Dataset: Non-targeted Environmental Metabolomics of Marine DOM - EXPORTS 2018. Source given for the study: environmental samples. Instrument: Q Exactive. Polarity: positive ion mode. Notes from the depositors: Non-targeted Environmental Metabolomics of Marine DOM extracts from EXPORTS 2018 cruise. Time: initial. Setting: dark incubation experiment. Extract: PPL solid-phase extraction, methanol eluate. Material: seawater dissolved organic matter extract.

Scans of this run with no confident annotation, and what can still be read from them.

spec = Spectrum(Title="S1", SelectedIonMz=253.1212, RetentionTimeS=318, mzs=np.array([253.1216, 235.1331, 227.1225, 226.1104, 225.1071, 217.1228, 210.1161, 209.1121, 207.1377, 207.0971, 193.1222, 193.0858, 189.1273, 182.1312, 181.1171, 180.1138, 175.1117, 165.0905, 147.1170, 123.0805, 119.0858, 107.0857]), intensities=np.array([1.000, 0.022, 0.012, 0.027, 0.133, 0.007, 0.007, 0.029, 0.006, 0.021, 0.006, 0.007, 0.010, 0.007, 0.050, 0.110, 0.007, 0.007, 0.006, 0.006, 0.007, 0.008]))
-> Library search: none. Formula: undetermined. Small ions: 119.0858 C9H11+, 107.0857 C8H11+.

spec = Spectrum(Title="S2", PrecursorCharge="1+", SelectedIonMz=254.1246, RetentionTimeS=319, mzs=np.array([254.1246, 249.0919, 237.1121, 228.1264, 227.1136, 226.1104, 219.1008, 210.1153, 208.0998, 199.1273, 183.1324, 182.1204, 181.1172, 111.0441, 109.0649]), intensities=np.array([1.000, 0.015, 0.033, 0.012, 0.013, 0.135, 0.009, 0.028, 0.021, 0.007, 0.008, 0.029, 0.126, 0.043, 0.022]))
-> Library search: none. Formula: undetermined. Small ions: 109.0649 C7H9O+.

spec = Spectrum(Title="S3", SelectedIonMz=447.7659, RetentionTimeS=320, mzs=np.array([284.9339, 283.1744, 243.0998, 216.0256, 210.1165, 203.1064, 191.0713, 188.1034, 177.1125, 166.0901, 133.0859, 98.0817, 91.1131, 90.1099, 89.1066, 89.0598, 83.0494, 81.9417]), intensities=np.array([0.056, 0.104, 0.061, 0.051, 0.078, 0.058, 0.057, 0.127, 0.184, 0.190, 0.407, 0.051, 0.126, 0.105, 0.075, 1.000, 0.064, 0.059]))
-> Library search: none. Formula: undetermined. Small ions: 133.0859 C6H13O3+, 89.0598 C4H9O2+, 83.0494 C5H7O+.

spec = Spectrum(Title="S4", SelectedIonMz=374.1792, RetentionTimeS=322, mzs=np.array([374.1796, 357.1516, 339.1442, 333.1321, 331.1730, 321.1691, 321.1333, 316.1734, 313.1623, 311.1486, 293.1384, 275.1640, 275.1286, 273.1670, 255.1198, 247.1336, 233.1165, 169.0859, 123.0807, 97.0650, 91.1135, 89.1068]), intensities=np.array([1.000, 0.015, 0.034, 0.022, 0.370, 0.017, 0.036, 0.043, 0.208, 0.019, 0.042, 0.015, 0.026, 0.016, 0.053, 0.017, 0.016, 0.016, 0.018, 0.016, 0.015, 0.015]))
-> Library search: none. Formula candidates: C21H28NO3S+ (score 0.32, explains 60%). Neutral losses: HNCO to 331.1730.

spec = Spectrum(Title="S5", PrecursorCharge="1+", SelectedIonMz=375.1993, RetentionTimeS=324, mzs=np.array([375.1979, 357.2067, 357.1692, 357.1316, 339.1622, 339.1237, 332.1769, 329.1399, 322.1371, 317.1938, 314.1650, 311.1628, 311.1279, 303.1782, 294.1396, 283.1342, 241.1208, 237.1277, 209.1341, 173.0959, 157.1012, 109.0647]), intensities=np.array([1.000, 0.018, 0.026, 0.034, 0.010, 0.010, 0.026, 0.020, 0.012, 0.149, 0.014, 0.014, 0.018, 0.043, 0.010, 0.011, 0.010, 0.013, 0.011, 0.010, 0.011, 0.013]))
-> Best ion formula, uncertain: C16H32NaO8+. Estimated probability 0.59.
Peak formulas, by exact mass: 375.1979: C16H32NaO8+ (precursor); 317.1938: C14H30NaO6+ (loss of C2H2O2); 303.1782: C13H28NaO6+ (loss of C3H4O2); 173.0959: C12H13O+; 157.1012: C12H13+; 109.0647: C7H9O+

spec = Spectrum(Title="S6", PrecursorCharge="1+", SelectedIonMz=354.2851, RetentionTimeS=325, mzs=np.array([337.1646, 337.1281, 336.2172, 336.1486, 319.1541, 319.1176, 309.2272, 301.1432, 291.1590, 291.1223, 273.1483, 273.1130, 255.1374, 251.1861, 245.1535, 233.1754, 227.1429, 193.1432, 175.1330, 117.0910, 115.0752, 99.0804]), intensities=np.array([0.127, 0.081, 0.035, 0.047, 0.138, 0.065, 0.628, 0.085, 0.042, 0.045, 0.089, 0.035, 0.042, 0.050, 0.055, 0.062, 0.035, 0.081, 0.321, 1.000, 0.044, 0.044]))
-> C17H40NO6+; most likely C17H36O6 as [M+NH4]+. No structure assigned. A better scan would help confirm this. Estimated probability 0.82.
Peak formulas, by exact mass: 309.2272: C15H33O6+ (loss of C2H7N); 251.1861: C12H27O5+; 193.1432: C9H21O4+; 175.1330: C9H19O3+; 117.0910: C6H13O2+; 115.0752: C6H11O2+; 99.0804: C6H11O+

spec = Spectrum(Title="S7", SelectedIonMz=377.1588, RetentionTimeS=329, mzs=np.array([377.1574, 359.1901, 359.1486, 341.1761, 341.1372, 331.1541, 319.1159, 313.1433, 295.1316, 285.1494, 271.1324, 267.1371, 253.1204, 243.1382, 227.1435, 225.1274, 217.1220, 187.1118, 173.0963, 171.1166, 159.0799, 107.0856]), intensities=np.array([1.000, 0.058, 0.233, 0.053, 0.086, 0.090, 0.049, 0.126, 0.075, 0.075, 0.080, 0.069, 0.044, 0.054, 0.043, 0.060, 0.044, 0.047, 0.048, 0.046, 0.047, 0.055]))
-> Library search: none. Formula candidates: C20H25O7+ (score 0.85, explains 63%). Top candidate: [M+H]+ of C20H24O7. If C20H25O7+: fragments: 359.1486 C20H23O6+, 331.1541 C19H23O5+, 313.1433 C19H21O4+, 285.1494 C18H21O3+, 271.1324 C17H19O3+, 243.1382 C16H19O2+, 227.1435 C16H19O+, 225.1274 C16H17O+, 217.1220 C14H17O2+, 187.1118 C13H15O+, 173.0963 C12H13O+, 171.1166 C13H15+, 159.0799 C11H11O+, 107.0856 C8H11+. Neutral losses: H2O to 359.1486, 2 H2O to 341.1372, CH2O2 to 331.1541, CH2O2 + H2O to 313.1433.

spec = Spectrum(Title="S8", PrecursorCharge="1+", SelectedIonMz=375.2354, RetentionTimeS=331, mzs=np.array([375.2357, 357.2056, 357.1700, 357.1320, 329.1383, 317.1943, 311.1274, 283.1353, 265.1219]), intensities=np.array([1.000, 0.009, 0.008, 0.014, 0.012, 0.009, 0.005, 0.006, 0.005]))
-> Composition C17H36NaO7+; not identified further. Another ion of the same compound would help confirm this.

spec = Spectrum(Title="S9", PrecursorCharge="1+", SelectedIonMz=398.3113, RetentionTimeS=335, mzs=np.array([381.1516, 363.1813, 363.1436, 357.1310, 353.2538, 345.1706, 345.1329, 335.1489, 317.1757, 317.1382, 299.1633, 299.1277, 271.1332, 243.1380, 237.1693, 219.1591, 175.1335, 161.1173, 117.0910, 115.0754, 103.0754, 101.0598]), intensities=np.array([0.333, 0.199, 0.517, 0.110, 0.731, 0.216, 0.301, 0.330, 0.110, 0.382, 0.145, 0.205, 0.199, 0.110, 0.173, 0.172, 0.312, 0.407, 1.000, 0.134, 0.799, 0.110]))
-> C19H44NO7+; most likely C19H40O7 as [M+NH4]+. No structure assigned. Estimated probability 0.74.
Peak formulas, by exact mass: 353.2538: C17H37O7+ (loss of C2H7N); 237.1693: C11H25O5+; 175.1335: C9H19O3+; 161.1173: C8H17O3+; 117.0910: C6H13O2+; 115.0754: C6H11O2+; 103.0754: C5H11O2+; 101.0598: C5H9O2+

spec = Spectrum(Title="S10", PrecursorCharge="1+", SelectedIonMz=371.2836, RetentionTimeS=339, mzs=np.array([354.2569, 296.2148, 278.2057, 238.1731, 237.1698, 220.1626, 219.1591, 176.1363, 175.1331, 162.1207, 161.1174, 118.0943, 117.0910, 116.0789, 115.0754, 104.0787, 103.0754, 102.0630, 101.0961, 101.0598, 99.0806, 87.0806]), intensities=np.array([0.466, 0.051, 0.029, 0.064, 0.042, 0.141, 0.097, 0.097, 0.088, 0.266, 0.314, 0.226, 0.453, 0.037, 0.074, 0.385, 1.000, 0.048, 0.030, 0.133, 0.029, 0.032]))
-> Best ion formula, uncertain: C17H40NO7+. The selected precursor is its M+1 isotope peak. Estimated probability 0.63.

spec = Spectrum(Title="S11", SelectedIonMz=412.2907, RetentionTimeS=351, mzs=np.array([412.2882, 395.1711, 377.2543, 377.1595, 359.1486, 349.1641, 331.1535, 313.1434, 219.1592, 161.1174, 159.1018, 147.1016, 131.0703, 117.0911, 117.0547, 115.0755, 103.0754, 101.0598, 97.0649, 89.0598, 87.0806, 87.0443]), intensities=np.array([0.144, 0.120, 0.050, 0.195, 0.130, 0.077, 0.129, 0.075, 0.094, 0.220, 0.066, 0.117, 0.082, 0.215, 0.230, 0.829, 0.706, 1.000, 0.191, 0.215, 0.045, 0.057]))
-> C19H42NO8+; most likely C19H38O8 as [M+NH4]+. No structure assigned. Estimated probability 0.82.
Peak formulas, by exact mass: 412.2882: C19H42NO8+ (precursor); 377.2543: C19H37O7+ (loss of H2O + NH3); 219.1592: C11H23O4+; 161.1174: C8H17O3+; 159.1018: C8H15O3+; 147.1016: C7H15O3+; 131.0703: C6H11O3+; 117.0911: C6H13O2+; 117.0547: C5H9O3+; 115.0755: C6H11O2+; 103.0754: C5H11O2+; 101.0598: C5H9O2+; 97.0649: C6H9O+; 89.0598: C4H9O2+; 87.0806: C5H11O+; 87.0443: C4H7O2+

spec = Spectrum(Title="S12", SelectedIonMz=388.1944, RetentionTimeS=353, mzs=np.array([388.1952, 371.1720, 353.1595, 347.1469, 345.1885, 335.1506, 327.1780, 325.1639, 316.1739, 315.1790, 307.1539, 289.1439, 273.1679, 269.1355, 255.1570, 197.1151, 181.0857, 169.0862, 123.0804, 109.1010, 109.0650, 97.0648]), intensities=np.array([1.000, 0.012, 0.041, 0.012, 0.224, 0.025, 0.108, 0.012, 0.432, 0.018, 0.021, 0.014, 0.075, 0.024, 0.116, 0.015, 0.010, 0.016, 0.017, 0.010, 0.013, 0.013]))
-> Best ion formula, uncertain: C16H31NNaO8+. Estimated probability 0.56.
Peak formulas, by exact mass: 388.1952: C16H31NNaO8+ (precursor); 345.1885: C15H30NaO7+ (loss of HNCO); 327.1780: C15H28NaO6+ (loss of CH3NO2); 316.1739: C13H27NNaO6+ (loss of C3H4O2); 273.1679: C12H26NaO5+; 269.1355: C12H22NaO5+; 255.1570: C12H24NaO4+

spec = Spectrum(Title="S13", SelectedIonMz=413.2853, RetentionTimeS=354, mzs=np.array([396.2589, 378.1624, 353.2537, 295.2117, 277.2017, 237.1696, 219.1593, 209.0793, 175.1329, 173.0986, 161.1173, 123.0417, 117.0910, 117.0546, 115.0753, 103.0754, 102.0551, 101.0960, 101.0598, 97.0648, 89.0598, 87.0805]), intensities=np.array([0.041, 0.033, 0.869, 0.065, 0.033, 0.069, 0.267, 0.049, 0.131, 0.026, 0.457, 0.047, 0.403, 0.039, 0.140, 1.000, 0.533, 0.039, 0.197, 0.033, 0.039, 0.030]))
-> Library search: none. Formula candidates: C18H41N2O8+ (score 0.85, explains 92%). If C18H41N2O8+: fragments: 396.2589 C18H38NO8+, 353.2537 C17H37O7+, 295.2117 C14H31O6+, 237.1696 C11H25O5+, 219.1593 C11H23O4+, 175.1329 C9H19O3+, 161.1173 C8H17O3+, 117.0910 C6H13O2+, 115.0753 C6H11O2+, 103.0754 C5H11O2+, 102.0551 C4H8NO2+, 101.0598 C5H9O2+.

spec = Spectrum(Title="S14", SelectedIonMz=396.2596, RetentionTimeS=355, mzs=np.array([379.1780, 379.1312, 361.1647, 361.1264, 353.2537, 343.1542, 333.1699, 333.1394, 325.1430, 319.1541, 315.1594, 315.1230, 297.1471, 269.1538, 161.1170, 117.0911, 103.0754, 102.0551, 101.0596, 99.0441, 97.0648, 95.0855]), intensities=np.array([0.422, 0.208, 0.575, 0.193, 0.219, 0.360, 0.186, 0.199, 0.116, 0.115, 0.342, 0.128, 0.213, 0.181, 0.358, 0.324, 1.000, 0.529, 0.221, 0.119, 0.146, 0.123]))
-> Best ion formula, uncertain: C18H38NO8+.

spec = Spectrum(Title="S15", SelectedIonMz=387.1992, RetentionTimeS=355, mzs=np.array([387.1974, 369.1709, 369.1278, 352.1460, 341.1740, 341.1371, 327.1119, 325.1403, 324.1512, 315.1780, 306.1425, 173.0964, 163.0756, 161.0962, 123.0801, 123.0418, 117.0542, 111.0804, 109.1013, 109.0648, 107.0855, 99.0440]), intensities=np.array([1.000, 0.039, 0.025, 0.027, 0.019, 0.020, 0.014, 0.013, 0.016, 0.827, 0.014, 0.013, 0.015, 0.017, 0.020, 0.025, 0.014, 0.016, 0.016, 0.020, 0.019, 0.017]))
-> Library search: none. Formula candidates: C17H32NaO8+ (score 0.17, explains 64%); C23H31O3S+ (score 0.08, explains 59%).

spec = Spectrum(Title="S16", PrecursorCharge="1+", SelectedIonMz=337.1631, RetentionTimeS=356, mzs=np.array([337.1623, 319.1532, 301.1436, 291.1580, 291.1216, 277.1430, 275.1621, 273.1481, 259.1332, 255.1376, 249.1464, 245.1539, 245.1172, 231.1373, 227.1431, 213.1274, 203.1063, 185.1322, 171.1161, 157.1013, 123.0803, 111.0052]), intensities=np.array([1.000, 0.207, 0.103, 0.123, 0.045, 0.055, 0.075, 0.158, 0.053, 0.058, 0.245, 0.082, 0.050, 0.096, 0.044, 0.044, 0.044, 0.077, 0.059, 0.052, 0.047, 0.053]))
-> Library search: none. Formula: undetermined. Neutral losses: H2O to 319.1532, CH2O2 to 291.1580, C2H4O2 to 277.1430, CH2O2 + H2O to 273.1481. Small ions: 157.1013 C12H13+, 123.0803 C8H11O+.

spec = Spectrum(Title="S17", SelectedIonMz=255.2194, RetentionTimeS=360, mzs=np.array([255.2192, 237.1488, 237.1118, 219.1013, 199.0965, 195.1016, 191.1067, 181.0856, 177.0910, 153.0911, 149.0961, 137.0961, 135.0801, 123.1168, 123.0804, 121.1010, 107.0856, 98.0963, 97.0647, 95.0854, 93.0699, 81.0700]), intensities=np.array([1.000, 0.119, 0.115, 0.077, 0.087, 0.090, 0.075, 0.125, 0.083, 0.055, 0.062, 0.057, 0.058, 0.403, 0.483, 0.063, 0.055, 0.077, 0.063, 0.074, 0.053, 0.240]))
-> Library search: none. Formula: undetermined. Small ions: 98.0963 C6H12N+.

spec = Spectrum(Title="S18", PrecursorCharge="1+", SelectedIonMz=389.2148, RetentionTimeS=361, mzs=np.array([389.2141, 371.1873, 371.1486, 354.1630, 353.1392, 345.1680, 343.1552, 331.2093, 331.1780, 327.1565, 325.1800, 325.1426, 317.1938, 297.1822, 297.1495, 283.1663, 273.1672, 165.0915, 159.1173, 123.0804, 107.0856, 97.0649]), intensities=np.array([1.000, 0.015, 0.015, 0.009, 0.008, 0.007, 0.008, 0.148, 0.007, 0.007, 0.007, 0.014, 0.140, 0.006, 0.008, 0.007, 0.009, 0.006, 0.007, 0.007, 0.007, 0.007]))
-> C17H34NaO8+; most likely C17H34O8 as [M+Na]+. No structure assigned. Estimated probability 0.85.
Possible structures for C17H34O8 [M+Na]+ (probability): CCCCOCCOCCOCCOCCOCCOCCC(=O)O (23%); CC(O)COC(C)COC(C)COC(C)COC(C)COCC(=O)O (in silico) (7%); none of these (70%)
Peak formulas, by exact mass: 389.2141: C17H34NaO8+ (precursor); 331.2093: C15H32NaO6+ (loss of C2H2O2); 317.1938: C14H30NaO6+ (loss of C3H4O2); 273.1672: C12H26NaO5+; 165.0915: C10H13O2+; 159.1173: C12H15+; 123.0804: C8H11O+; 107.0856: C8H11+; 97.0649: C6H9O+

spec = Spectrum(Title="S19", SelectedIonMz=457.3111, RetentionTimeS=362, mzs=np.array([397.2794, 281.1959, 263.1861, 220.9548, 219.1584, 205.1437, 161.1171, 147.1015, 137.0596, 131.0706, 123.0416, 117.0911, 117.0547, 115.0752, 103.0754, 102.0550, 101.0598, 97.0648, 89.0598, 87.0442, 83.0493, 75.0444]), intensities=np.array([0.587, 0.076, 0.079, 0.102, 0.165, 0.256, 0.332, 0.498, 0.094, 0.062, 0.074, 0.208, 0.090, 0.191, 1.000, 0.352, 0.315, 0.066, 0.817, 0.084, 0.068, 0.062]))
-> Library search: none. Formula: undetermined. Small ions: 161.1171 C8H17O3+, 147.1015 C7H15O3+, 131.0706 C6H11O3+, 117.0911 C6H13O2+, 117.0547 C5H9O3+, 115.0752 C6H11O2+, 103.0754 C5H11O2+, 102.0550 C4H8NO2+, 101.0598 C5H9O2+, 97.0648 C6H9O+, 89.0598 C4H9O2+, 87.0442 C4H7O2+, 83.0493 C5H7O+, 75.0444 C3H7O2+.

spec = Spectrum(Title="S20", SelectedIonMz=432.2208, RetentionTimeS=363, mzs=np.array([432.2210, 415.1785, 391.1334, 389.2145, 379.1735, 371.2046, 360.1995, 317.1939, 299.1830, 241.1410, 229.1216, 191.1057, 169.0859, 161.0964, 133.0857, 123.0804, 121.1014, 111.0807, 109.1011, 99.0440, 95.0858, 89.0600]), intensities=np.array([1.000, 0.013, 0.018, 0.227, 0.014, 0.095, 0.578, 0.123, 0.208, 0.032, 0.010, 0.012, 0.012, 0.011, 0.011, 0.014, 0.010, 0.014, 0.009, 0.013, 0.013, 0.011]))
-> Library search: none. Formula candidates: C24H34NO4S+ (score 0.25, explains 84%); C18H35NNaO9+ (score 0.15, explains 89%). Neutral losses: HNCO to 389.2145.

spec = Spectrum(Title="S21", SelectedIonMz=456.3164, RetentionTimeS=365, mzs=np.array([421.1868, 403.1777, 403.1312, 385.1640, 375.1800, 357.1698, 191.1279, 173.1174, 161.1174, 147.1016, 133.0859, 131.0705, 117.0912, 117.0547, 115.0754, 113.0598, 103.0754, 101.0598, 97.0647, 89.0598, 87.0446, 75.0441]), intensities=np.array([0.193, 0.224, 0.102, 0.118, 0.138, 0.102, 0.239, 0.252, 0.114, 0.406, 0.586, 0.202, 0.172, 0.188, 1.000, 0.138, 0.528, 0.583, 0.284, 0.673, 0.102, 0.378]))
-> C21H46NO9+; most likely C21H42O9 as [M+NH4]+. No structure assigned. A better scan would help confirm this. Estimated probability 0.91.
Peak formulas, by exact mass: 191.1279: C9H19O4+; 173.1174: C9H17O3+; 161.1174: C8H17O3+; 147.1016: C7H15O3+; 133.0859: C6H13O3+; 131.0705: C6H11O3+; 117.0912: C6H13O2+; 117.0547: C5H9O3+; 115.0754: C6H11O2+; 113.0598: C6H9O2+; 103.0754: C5H11O2+; 101.0598: C5H9O2+; 97.0647: C6H9O+; 89.0598: C4H9O2+; 87.0446: C4H7O2+; 75.0441: C3H7O2+

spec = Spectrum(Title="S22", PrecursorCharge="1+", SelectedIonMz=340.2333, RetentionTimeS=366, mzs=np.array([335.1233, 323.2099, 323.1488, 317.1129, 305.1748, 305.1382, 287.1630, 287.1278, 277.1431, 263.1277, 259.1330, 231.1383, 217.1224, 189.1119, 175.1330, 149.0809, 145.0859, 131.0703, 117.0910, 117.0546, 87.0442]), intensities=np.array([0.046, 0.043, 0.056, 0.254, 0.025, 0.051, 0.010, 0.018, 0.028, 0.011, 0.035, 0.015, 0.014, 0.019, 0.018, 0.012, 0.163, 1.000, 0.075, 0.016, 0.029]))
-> C15H34NO7+; most likely C15H30O7 as [M+NH4]+. No structure assigned. A better scan would help confirm this. Estimated probability 0.90.
Peak formulas, by exact mass: 145.0859: C7H13O3+; 131.0703: C6H11O3+; 117.0910: C6H13O2+
